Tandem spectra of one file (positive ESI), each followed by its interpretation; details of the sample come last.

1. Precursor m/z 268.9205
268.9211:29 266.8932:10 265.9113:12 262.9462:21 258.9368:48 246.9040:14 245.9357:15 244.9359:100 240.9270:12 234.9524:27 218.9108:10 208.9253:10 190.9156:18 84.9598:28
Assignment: Likely inorganic or metal-containing ion. Confidence 0.80. Eluted at 0.2 min.

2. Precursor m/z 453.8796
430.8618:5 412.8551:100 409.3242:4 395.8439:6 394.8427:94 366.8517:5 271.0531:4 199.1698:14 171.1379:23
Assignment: Likely inorganic or metal-containing ion. Confidence 0.80. Eluted at 0.2 min.

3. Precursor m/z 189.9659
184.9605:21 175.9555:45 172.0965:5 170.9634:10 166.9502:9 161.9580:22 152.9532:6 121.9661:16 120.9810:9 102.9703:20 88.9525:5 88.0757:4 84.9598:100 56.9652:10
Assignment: Likely inorganic or metal-containing ion. Confidence 0.80. Eluted at 0.2 min.

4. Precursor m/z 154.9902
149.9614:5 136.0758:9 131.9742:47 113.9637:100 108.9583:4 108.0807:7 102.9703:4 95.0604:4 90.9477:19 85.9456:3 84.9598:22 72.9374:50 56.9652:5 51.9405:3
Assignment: Likely inorganic or metal-containing ion. Confidence 0.80. Eluted at 0.2 min.

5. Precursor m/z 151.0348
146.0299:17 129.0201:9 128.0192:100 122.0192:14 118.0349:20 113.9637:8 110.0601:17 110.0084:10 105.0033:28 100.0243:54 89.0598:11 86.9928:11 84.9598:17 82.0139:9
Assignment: Probably not a sample metabolite as such: magnesium adduct ion, MgC5H7N2O2+. A better scan would help confirm this. Confidence 0.77. Eluted at 0.2 min.

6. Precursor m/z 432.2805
415.2536:10[C18H39O10+] 408.8853:20 391.8282:3 390.8767:4 380.8923:3 177.1125:13[C8H17O4+] 165.0920:3 133.0859:59 89.0597:100[C4H9O2+] 87.0441:4[C4H7O2+]
Assignment: [M+NH4]+ of C18H38O10, probably Nonaethylene glycol, OCCOCCOCCOCCOCCOCCOCCOCCOCCO. Likely class: Organooxygen compounds. Confidence 0.86. Eluted at 0.2 min.
Ranked candidates for C18H38O10 [M+NH4]+: Nonaethylene glycol, OCCOCCOCCOCCOCCOCCOCCOCCOCCO, p=0.86; not listed, p=0.14

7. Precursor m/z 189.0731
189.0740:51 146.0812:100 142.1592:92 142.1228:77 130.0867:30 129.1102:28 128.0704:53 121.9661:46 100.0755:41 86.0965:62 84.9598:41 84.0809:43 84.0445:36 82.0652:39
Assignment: By mass alone: 84.0809 C5H10N+, 84.0445 C4H6NO+, 82.0652 C5H8N+. Eluted at 0.2 min.

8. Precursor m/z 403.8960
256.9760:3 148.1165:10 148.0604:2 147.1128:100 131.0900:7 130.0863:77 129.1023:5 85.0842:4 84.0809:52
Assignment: Likely inorganic or metal-containing ion. A better scan would help confirm this. Confidence 0.73. Eluted at 0.2 min.

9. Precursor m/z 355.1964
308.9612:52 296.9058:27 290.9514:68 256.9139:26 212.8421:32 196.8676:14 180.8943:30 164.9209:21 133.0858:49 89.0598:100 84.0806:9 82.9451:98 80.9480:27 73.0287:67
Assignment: [M+H]+ of C15H30O9; best candidate, uncertain: O=C(O)CCOCCOCCOCCOCCOCCOCCO. Some main peaks are unassigned, so the spectrum may be mixed. Eluted at 0.2 min.

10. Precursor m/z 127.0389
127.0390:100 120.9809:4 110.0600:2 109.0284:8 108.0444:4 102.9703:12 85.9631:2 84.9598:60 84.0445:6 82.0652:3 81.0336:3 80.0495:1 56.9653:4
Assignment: Ion formula probably C6H7O3+. Eluted at 0.2 min.

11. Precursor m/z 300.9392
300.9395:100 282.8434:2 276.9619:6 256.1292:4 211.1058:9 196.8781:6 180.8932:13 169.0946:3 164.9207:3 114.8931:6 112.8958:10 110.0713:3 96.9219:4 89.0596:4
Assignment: Likely inorganic or metal-containing ion. A better scan would help confirm this. Confidence 0.78. Eluted at 0.2 min.

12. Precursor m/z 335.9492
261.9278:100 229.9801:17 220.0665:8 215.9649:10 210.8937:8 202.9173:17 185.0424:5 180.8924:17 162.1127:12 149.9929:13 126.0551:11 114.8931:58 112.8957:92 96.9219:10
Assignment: Likely inorganic or metal-containing ion. Confidence 0.80. Eluted at 0.2 min.

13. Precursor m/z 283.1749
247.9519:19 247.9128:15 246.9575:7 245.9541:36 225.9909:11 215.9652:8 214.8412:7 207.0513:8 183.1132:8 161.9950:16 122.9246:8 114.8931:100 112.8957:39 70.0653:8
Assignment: The ion is C12H27O7+. A better scan would help confirm this. Some main peaks are unassigned, so the spectrum may be mixed. Eluted at 0.2 min.

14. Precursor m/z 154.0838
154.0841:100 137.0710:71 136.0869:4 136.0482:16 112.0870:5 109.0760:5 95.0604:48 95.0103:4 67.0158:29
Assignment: Ion formula probably C6H13NNaO2+. A better scan would help confirm this. Eluted at 0.3 min.

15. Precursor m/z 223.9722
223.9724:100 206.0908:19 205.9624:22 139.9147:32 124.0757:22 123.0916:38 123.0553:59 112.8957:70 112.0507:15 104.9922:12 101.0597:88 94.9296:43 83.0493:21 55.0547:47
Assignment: Precursor loses H2O to 205.9624, C5H7NO3 to 94.9296. Eluted at 0.3 min.

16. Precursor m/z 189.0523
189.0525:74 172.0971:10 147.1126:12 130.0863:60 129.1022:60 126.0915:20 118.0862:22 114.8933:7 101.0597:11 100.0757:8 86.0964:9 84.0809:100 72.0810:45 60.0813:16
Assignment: By mass alone: 101.0597 C5H9O2+, 100.0757 C5H10NO+, 84.0809 C5H10N+, 72.0810 C4H10N+, 60.0813 C3H10N+. Eluted at 0.3 min.

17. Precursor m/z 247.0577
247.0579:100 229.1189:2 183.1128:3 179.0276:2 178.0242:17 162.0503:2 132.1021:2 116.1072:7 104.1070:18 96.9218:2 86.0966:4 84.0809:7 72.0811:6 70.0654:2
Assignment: By mass alone: 86.0966 C5H12N+, 84.0809 C5H10N+, 72.0811 C4H10N+, 70.0654 C4H8N+. Eluted at 0.3 min.

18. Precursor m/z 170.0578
170.0579:100[precursor] 152.0706:4 152.0222:1 128.0191:1 126.1026:1 126.0551:1 125.0709:1 124.0871:2 110.9843:18[C3H4KO2+] 109.0762:3 108.0444:1 100.0759:1[C5H10NO+] 96.0682:2 82.9895:14[C2H4KO+]
Assignment: Ion C6H13KNO2+, likely [M+K]+ of C6H13NO2; structure open. This ion alone may not settle the call. Confidence 0.83. Eluted at 0.3 min.

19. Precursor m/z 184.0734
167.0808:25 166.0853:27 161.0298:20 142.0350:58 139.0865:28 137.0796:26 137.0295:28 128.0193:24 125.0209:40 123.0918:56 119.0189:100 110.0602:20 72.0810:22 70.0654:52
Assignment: By mass alone: 110.0602 C6H8NO+, 72.0810 C4H10N+, 70.0654 C4H8N+. Eluted at 0.3 min.

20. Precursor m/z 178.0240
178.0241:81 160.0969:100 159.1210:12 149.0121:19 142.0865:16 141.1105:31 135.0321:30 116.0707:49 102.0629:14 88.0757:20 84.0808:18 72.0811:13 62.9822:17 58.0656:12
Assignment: No annotation. Eluted at 0.3 min.

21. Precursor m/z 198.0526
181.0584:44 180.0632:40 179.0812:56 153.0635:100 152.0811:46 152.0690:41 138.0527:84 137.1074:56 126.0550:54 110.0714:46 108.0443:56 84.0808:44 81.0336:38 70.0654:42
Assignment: Ion formula probably C10H9NNaO2+. This ion alone may not settle the call. Eluted at 0.3 min.

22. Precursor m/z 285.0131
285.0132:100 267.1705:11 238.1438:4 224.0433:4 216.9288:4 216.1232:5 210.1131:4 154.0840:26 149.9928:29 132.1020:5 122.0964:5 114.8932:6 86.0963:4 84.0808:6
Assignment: By mass alone: 84.0808 C5H10N+. Eluted at 0.3 min.

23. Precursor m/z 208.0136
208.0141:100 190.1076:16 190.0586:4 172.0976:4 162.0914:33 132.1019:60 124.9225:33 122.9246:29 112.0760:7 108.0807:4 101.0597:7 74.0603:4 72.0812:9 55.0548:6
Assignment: Likely inorganic or metal-containing ion. A better scan would help confirm this. Confidence 0.78. Eluted at 0.3 min.

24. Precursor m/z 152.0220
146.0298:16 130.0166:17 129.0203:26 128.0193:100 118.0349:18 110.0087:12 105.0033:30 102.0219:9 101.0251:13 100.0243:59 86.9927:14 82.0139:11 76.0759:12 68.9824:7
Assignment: Precursor loses H2S to 118.0349. Eluted at 0.3 min.

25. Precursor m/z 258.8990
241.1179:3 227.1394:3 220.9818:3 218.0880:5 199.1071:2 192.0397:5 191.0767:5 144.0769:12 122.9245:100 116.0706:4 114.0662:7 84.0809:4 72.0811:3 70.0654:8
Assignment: Likely inorganic or metal-containing ion. A better scan would help confirm this. Confidence 0.78. Eluted at 0.3 min.

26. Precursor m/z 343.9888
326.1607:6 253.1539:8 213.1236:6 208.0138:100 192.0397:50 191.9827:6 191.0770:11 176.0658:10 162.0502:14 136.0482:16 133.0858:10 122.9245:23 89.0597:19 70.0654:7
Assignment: By mass alone: 89.0597 C4H9O2+, 70.0654 C4H8N+. Eluted at 0.3 min.

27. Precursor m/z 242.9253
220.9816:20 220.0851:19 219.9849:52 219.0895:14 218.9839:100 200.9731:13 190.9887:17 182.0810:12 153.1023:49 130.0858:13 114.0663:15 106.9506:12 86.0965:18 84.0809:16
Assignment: Likely inorganic or metal-containing ion. A better scan would help confirm this. Confidence 0.78. Eluted at 0.3 min.

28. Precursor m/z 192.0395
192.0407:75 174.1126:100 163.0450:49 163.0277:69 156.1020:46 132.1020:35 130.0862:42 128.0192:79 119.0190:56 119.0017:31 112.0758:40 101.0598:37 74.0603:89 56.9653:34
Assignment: Not annotated. Eluted at 0.3 min.

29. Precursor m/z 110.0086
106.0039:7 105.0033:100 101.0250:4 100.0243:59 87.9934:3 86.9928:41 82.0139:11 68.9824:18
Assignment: Probably not a sample metabolite as such: magnesium adduct ion, MgC3H4NO2+. Confidence 0.96. Eluted at 0.3 min.

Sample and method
Organism: Homo sapiens
Instrument: Q Exactive
Study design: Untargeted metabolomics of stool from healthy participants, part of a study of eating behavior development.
Method: C18 RP-UHPLC, Q Exactive, positive mode
Clinical group: healthy
Extract: ethanol-water (9:1)
Material: stool
Dataset: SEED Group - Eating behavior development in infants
Keywords: Metabolomics
